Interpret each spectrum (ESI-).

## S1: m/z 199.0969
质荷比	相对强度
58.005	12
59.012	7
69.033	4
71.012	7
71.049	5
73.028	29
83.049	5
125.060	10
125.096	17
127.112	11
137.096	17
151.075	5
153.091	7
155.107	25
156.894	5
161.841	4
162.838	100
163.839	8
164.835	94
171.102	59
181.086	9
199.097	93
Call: Mass differences fit CO to 171.102, CO2 to 155.107, C2H2O3 to 125.096. CE 27.5.

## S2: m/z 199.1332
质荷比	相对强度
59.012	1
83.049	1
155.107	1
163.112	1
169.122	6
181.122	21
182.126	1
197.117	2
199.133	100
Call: Mass differences fit H2O to 181.122, CH2O to 169.122. CE 27.5.

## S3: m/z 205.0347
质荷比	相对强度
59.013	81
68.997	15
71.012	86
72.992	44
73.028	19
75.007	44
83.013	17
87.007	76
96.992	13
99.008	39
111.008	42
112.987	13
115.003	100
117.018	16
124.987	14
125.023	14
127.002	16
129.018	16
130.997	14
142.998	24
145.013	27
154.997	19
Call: Tentative composition C7H9O7-. The call may need more than this one scan. CE 27.5.

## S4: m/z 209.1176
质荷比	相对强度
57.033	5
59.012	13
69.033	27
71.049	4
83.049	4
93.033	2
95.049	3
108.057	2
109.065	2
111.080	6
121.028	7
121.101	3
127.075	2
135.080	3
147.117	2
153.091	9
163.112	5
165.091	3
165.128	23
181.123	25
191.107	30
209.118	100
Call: Mass differences fit H2O to 191.107, CO to 181.123, CO2 to 165.128, CH2O2 to 163.112. Small ions: 108.057 C5H6N3-. CE 27.5.

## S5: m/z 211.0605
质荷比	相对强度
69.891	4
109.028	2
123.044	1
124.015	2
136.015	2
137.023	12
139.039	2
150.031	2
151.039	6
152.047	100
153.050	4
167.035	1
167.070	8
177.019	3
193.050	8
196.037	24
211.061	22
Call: Formula candidates: C4H12N4O4P-, score 0.53. If right, neutral C4H13N4O4P, [M-H]-. CE 27.5.

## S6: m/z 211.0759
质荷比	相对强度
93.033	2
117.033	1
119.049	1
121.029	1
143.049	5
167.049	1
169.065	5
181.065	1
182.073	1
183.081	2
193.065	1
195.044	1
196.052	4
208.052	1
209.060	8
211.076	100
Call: C14H11O2-; most likely C14H12O2 as [M-H]-. No structure assigned. CE 27.5.

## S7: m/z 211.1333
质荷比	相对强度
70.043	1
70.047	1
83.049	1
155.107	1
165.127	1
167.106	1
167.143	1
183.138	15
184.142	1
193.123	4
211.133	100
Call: Mass differences fit H2O to 193.123, CO to 183.138. CE 27.5.

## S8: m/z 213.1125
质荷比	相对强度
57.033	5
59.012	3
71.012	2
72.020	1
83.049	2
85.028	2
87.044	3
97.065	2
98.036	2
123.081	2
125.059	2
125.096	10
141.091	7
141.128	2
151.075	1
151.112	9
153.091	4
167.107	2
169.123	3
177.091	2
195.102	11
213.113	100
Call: Mass differences fit H2O to 195.102, CO2 to 169.123, CH2O2 to 167.107, C2H4O2 to 153.091. Small ions: 98.036 C3H4N3O-. CE 27.5.

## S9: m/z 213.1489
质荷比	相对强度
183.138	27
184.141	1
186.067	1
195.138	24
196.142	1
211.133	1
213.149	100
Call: Mass differences fit H2O to 195.138, CH2O to 183.138. CE 27.5.

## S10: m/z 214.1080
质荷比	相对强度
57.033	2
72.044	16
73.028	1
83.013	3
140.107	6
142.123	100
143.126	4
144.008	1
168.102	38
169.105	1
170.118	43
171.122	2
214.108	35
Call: Mass differences fit CO2 to 170.118, CH2O2 to 168.102. CE 27.5.

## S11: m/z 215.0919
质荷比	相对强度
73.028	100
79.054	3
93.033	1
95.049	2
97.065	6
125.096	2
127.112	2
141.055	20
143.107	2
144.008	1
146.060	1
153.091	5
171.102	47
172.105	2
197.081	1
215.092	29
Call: Tentative composition C10H15O5-. The call may need more than this one scan. CE 27.5.

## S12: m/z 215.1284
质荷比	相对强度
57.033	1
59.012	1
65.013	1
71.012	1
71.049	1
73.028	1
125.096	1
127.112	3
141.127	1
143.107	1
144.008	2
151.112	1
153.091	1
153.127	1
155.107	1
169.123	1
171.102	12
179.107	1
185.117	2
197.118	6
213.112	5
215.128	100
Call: Mass differences fit H2O to 197.118, CH2O to 185.117, 2 H2O to 179.107. CE 27.5.

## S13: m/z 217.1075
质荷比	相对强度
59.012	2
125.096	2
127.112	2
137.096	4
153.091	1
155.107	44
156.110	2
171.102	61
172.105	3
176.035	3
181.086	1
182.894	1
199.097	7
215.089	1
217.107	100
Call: Mass differences fit H2O to 199.097, CH2O2 to 171.102. CE 27.5.

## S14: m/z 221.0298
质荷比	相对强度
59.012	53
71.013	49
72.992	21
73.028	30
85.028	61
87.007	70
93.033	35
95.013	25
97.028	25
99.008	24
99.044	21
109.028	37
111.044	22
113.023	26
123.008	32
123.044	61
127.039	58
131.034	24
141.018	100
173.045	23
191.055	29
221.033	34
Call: Tentative composition C7H9O8-. CE 27.5.

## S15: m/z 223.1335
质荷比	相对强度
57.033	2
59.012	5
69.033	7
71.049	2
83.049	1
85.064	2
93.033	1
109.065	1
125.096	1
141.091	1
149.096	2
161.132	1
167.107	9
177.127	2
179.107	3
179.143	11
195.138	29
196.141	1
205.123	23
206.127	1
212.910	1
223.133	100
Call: Mass differences fit H2O to 205.123, CO to 195.138, CO2 to 179.143. CE 27.5.

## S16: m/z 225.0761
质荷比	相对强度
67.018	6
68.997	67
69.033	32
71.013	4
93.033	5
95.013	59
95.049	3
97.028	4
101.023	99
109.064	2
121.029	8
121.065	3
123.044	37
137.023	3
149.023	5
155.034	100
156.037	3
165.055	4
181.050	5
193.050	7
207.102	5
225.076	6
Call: Tentative composition C11H13O5-. CE 27.5.

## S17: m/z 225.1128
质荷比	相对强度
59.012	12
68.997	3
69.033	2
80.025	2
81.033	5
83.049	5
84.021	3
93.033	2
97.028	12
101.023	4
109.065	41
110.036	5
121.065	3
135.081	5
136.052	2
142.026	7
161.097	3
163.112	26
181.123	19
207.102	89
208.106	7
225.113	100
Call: Tentative composition C12H17O4-. The call may need more than this one scan. CE 27.5.

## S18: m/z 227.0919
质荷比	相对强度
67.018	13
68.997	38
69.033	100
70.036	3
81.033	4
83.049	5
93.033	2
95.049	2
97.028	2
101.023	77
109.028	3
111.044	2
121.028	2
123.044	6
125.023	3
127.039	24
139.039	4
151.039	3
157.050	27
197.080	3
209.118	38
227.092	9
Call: C11H15O5-; most likely C11H16O5 as [M-H]-. No structure assigned. CE 27.5.

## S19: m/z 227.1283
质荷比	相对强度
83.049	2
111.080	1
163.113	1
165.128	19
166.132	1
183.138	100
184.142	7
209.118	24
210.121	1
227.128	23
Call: Mass differences fit H2O to 209.118, CO2 to 183.138. CE 27.5.

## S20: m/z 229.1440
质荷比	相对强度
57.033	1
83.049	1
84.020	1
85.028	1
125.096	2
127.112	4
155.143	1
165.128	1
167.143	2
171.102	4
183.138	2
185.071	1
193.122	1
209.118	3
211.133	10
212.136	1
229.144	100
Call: Mass differences fit H2O to 211.133, CH2O2 to 183.138. CE 27.5.

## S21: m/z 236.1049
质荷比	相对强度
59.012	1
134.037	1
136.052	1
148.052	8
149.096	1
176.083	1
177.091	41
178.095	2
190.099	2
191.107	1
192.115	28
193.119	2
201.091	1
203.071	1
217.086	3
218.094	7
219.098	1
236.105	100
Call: Mass differences fit H2O to 218.094, CO2 to 192.115. CE 27.5.

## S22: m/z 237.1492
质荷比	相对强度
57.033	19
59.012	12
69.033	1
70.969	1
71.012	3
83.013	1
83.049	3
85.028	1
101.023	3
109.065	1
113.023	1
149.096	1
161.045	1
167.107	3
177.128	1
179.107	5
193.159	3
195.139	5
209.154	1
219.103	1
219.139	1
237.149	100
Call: Mass differences fit C2H2O to 195.139, CO2 to 193.159. CE 27.5.

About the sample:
Source given for the study: Hydrangea macrophylla
Acquired on: Q Exactive
Project: Reference metabolome of Hydrangea macrophylla, several tissues, redundant spectra removed
